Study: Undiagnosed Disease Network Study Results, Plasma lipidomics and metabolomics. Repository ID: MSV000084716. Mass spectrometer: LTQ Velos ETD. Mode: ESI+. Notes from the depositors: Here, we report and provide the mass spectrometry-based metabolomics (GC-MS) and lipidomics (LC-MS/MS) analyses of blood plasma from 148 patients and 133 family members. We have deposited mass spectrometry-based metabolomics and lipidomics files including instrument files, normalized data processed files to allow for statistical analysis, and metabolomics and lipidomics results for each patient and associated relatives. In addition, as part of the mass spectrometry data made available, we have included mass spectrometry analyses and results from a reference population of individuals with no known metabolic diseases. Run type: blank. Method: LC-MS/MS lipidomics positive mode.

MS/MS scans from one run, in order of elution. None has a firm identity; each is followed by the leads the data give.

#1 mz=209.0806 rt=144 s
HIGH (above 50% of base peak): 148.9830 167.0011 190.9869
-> Tentative composition C11H13O4+. Much of the strong signal is not assigned to this ion.

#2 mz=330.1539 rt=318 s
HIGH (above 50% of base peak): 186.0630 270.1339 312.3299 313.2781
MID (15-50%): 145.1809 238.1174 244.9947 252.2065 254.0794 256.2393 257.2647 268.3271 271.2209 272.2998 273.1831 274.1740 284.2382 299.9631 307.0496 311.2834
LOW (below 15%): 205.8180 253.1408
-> Mass differences fit C2H4O2 to 270.1339. Formula: undetermined. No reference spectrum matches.

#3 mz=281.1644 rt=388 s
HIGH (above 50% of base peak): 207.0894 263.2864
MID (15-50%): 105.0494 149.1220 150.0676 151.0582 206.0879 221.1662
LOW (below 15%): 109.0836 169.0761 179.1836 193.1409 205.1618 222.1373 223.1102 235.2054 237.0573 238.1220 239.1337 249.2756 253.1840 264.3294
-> Ion C18H21N2O+, likely [M+H]+ of C18H20N2O; structure open. Much of the strong signal is not assigned to this ion.

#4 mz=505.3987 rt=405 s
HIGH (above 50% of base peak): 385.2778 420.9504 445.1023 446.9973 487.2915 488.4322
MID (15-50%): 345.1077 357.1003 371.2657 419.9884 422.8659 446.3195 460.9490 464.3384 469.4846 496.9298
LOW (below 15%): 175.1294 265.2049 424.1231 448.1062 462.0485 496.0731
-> Tentative composition C30H53N2O4+. A better scan would help confirm this. Much of the strong signal is not assigned to this ion.

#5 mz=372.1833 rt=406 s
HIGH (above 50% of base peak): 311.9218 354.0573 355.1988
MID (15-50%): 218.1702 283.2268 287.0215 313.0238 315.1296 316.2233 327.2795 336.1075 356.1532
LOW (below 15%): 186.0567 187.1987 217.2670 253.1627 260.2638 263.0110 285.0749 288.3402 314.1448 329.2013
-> Formula: undetermined. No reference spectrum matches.

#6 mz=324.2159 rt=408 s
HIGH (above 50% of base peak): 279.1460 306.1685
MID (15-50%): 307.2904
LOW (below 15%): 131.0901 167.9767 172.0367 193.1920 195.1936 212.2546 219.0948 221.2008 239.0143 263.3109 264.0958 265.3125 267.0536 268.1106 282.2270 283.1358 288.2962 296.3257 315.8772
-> Tentative composition C18H30NO4+.

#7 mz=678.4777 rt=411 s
HIGH (above 50% of base peak): 133.0857 [C6H13O3+] 291.2314 [C19H31O2+]
MID (15-50%): 165.0908 [C10H13O2+] 177.1119 [C8H17O4+] 247.2054 [C17H27O+]
LOW (below 15%): 121.0643 [C8H9O+] 131.0699 [C6H11O3+] 147.0806 [C10H11O+] 149.0958 [C10H13O+] 163.1106 175.0958 [C8H15O4+] 191.1065 [C12H15O2+] 193.1224 209.1172 [C12H17O3+] 221.1374 [C10H21O5+] 235.1322 [C14H19O3+] 273.2210 [C19H29O+] 317.2455 [C21H33O2+] 335.2575 [C21H35O3+] 535.3148 [C26H47O11+] 661.4498 [C35H65O11+ (NH3 lost)] 678.4834 [precursor]
-> [M+NH4]+ of C35H64O11; a weak lead is CCCCCCCCCc1ccc(OCCOCCOCCOCCOCCOCCOCCOCCOCCOCCO)cc1 or something close to it. Estimated probability 0.53.
Structure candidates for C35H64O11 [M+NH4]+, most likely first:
  CCCCCCCCCc1ccc(OCCOCCOCCOCCOCCOCCOCCOCCOCCOCCO)cc1 34%
  CC(C)CC(C)CC(C)c1ccc(OCCOCCOCCOCCOCCOCCOCCOCCOCCOCCO)cc1 6%
  CCC(C)CCC(CC)c1ccc(OCCOCCOCCOCCOCCOCCOCCOCCOCCOCCO)cc1 6%
  CCCCCCC(C)(C)c1ccc(OCCOCCOCCOCCOCCOCCOCCOCCOCCOCCO)cc1 4%
  CC(C)CCCCCCc1ccc(OCCOCCOCCOCCOCCOCCOCCOCCOCCOCCO)cc1 3%
  other 47%

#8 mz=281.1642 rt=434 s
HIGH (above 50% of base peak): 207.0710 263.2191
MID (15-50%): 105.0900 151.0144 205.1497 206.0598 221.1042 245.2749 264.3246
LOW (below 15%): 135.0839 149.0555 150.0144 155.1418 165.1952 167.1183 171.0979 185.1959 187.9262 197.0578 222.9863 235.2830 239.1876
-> Tentative composition C18H21N2O+. Much of the strong signal is not assigned to this ion.

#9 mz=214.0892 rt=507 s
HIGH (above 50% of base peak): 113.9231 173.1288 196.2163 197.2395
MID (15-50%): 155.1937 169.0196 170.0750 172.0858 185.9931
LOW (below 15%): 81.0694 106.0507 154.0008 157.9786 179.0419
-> By mass alone: 81.0694 C6H9+. Formula: undetermined. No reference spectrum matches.

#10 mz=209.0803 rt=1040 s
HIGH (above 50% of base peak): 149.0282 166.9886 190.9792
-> Tentative composition C11H13O4+. Much of the strong signal is not assigned to this ion.

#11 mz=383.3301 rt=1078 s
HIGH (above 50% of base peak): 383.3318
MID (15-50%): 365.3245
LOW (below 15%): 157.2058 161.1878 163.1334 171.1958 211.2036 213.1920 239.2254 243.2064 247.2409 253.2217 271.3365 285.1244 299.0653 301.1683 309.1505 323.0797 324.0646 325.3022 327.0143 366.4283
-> Tentative composition C27H43O+.

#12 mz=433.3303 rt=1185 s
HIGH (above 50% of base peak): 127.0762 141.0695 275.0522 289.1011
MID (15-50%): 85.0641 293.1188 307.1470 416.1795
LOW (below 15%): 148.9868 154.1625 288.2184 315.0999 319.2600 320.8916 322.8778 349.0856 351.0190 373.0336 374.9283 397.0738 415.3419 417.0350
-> By mass alone: 141.0695 C11H9+, 127.0762 C7H11O2+. Formula: undetermined. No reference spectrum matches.

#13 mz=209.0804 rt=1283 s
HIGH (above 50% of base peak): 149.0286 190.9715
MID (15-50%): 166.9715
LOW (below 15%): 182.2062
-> Ion C11H13O4+, likely [M+H]+ of C11H12O4; structure open. Much of the strong signal is not assigned to this ion.

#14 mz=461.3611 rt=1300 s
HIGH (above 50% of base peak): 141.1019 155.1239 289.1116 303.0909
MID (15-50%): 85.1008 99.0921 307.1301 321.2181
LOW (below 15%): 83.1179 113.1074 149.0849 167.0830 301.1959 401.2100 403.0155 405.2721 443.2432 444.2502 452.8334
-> By mass alone: 113.1074 C6H13N2+, 99.0921 C5H11N2+, 85.1008 C6H13+. Formula: undetermined. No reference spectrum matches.

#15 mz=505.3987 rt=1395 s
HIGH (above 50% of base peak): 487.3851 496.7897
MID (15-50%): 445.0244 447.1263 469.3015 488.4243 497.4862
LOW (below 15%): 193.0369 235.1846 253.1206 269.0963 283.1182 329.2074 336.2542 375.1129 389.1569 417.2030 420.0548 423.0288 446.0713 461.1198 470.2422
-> Tentative composition C30H53N2O4+.
